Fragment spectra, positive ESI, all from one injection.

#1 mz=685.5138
71.089;75
85.102;135 "C6H13+"
87.046;63
89.061;679 "C4H9O2+"
113.134;66 "C8H17+"
117.091;59 "C6H13O2+"
127.149;66 "C9H19+"
131.071;56 "C6H11O3+"
133.087;999 "C6H13O3+"
134.091;74
177.113;512 "C8H17O4+"
183.212;46 "C13H27+"
221.141;93
265.165;43 "C12H25O6+"
315.289;44 "C19H39O3+"
355.284;104 "C21H39O4+"
362.238;45
503.304;55 "C22H47O12+"
636.423;42
682.445;44
683.434;152
685.515;50 "C35H73O12+ (precursor)"
Assignment: Ion C35H73O12+, likely [M+H]+ of C35H72O12; structure open. It comes off at 436 s.
Chance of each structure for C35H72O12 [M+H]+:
- CCCCCCCCCCCCCOCCOCCOCCOCCOCCOCCOCCOCCOCCOCCOCCO 0.42
- CC(C)CCCCCCCCCCOCCOCCOCCOCCOCCOCCOCCOCCOCCOCCOCCO 0.05
- none of these 0.53

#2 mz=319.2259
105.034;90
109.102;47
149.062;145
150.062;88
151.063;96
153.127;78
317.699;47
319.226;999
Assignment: Ion formula probably C20H31O3+. A better scan would help confirm this. It comes off at 427 s.

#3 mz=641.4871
71.088;62
85.102;126 "C6H13+"
87.047;55
89.061;553 "C4H9O2+"
111.118;54 "C8H15+"
113.134;58 "C8H17+"
117.091;81 "C6H13O2+"
127.147;40 "C9H19+"
133.087;999 "C6H13O3+"
134.090;91
149.060;59 "C9H9O2+"
163.075;60 "C10H11O2+"
177.113;427 "C8H17O4+"
221.139;79 "C10H21O5+"
311.256;43 "C19H35O3+"
406.261;51
406.763;41
415.258;48
639.407;254
641.481;42 "C33H69O11+ (precursor)"
Assignment: Ion C33H69O11+, likely [M+H]+ of C33H68O11; structure open. A better scan would help confirm this. It comes off at 436 s.
Chance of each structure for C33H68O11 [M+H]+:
- C13-Alcohol-10-ethoxylate, CCCCCCCCCCCCCOCCOCCOCCOCCOCCOCCOCCOCCOCCOCCO 0.27
- none of these 0.73

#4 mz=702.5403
71.088;51
85.103;94 "C6H13+"
87.045;58 "C4H7O2+"
89.061;571 "C4H9O2+"
99.118;48 "C7H15+"
113.133;55 "C8H17+"
117.091;69 "C6H13O2+"
127.149;55 "C9H19+"
131.071;43 "C6H11O3+"
133.087;999 "C6H13O3+"
134.090;72
175.097;55 "C8H15O4+"
177.113;485 "C8H17O4+"
178.115;49
221.139;134 "C10H21O5+"
227.238;44 "C15H31O+"
265.166;47 "C12H25O6+"
271.264;72 "C17H35O2+"
309.191;55 "C14H29O7+"
315.289;95 "C19H39O3+"
365.139;68
503.308;90 "C22H47O12+"
685.514;251 "C35H73O12+ loss of NH3"
686.517;101
702.540;452 "C35H76NO12+ (precursor)"
Assignment: [M+NH4]+ of C35H72O12; a weak lead is CCCCCCCCCCCCCOCCOCCOCCOCCOCCOCCOCCOCCOCCOCCOCCO or something close to it. It comes off at 435 s.
Chance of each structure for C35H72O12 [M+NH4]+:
- CCCCCCCCCCCCCOCCOCCOCCOCCOCCOCCOCCOCCOCCOCCOCCO 0.41
- CC(C)CCCCCCCCCCOCCOCCOCCOCCOCCOCCOCCOCCOCCOCCOCCO 0.07
- none of these 0.52

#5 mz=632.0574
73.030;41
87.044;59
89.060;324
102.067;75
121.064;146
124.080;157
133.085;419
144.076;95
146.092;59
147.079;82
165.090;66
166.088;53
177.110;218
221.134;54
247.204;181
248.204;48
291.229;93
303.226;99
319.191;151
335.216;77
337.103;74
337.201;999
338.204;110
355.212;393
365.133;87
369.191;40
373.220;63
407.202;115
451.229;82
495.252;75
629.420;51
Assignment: Low-mass fragments fit 89.060 C4H9O2+, 87.044 C4H7O2+. It comes off at 413 s.

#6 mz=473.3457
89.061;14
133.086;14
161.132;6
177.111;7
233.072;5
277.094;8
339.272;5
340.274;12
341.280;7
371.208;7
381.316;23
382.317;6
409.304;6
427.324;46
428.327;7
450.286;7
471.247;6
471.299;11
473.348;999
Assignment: Ion formula probably C26H49O7+. A better scan would help confirm this. It comes off at 429 s.

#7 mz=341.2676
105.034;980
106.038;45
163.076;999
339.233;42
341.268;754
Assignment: Ranked ion formulas (unconfirmed): C20H37O4+ (score 0.66, explains 62%). Top candidate: [M+H]+ of C20H36O4. Under C20H37O4+: fragments: 163.076 C10H11O2+, 105.034 C7H5O+. It comes off at 429 s.

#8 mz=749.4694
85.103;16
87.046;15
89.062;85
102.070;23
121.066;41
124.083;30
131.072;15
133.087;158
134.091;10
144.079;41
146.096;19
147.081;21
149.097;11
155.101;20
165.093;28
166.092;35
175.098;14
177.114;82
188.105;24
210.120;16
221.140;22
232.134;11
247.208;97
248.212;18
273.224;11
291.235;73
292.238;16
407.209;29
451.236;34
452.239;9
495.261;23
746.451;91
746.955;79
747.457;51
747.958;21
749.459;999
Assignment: Low-mass fragments fit 87.046 C4H7O2+, 85.103 C6H13+. It comes off at 416 s.

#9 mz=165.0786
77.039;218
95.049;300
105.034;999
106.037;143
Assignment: Ranked ion formulas (unconfirmed): C7H9N4O+ (score 0.26, explains 71%). It comes off at 410 s.

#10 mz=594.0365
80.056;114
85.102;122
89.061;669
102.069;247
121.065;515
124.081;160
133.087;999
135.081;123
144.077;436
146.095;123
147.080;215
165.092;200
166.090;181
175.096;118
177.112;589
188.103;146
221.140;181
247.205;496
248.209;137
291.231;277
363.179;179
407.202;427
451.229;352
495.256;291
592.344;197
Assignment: Low-mass fragments fit 89.061 C4H9O2+, 85.102 C6H13+. It comes off at 415 s.

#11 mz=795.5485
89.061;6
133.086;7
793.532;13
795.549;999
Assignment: Ion formula probably C39H80NaO14+. This ion alone may not settle the call. It comes off at 434 s.

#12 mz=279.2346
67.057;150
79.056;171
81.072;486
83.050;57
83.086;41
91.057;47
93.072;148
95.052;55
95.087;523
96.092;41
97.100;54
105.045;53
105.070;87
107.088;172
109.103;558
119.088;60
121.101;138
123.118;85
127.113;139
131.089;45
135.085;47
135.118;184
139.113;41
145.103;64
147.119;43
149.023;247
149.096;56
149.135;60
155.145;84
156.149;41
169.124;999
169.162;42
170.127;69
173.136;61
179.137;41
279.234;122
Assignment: Composition C18H31O2+; not identified further. A better scan would help confirm this. Much of the strong signal is not assigned to this ion. It comes off at 423 s.

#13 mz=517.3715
80.058;7
85.104;8
87.044;7 "C4H7O2+"
89.061;36 "C4H9O2+"
105.036;6
121.064;10
121.102;9 "C9H13+"
124.081;8
133.087;51 "C6H13O3+"
135.081;7 "C9H11O+"
144.078;14
153.091;7 "C9H13O2+"
177.111;33 "C8H17O4+"
189.114;6 "C9H17O4+"
221.140;9 "C10H21O5+"
227.126;16
245.140;7 "C12H21O5+"
251.081;13
311.263;7
333.188;7 "C14H30NaO7+"
371.212;8
419.225;9
451.237;7
515.325;29
517.374;999 "C26H54NaO8+ (precursor)"
Assignment: [M+Na]+ of C26H54O8; a weak lead is Dodecylheptaglycol, CCCCCCCCCCCCOCCOCCOCCOCCOCCOCCOCCO or something close to it. A better scan would help confirm this. It comes off at 430 s.
Chance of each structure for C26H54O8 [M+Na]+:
- Dodecylheptaglycol, CCCCCCCCCCCCOCCOCCOCCOCCOCCOCCOCCO 0.55
- none of these 0.45

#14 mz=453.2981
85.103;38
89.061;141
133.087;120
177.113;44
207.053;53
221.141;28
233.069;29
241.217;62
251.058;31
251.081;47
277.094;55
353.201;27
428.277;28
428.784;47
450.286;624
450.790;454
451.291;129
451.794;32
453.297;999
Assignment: Ion formula probably C27H42NaO4+. This ion alone may not settle the call. It comes off at 433 s.

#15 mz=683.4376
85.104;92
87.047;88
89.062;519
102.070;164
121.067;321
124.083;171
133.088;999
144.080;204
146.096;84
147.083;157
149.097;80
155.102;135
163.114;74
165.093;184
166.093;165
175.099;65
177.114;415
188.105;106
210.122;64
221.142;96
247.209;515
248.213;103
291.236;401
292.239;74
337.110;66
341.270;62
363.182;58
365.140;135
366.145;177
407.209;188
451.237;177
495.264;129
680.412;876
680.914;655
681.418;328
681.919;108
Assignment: Ion formula probably C35H64NaO11+. A better scan would help confirm this. It comes off at 418 s.

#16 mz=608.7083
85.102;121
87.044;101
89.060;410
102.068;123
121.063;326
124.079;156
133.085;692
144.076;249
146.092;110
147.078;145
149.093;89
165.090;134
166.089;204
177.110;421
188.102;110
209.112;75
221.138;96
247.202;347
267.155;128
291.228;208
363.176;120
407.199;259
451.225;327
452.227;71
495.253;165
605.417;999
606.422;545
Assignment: Low-mass fragments fit 89.060 C4H9O2+, 87.044 C4H7O2+, 85.102 C6H13+. It comes off at 414 s.

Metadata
Organism: Homo sapiens
Acquired on: maXis
Preparation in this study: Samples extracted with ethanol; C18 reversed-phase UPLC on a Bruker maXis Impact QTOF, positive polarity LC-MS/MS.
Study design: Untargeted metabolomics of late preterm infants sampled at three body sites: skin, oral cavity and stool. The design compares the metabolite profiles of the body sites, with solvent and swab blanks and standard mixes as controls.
Clinical group: healthy late preterm infant
Material: oral cavity swab
Method: C18 RP-UPLC maXis Impact positive mode
Tags: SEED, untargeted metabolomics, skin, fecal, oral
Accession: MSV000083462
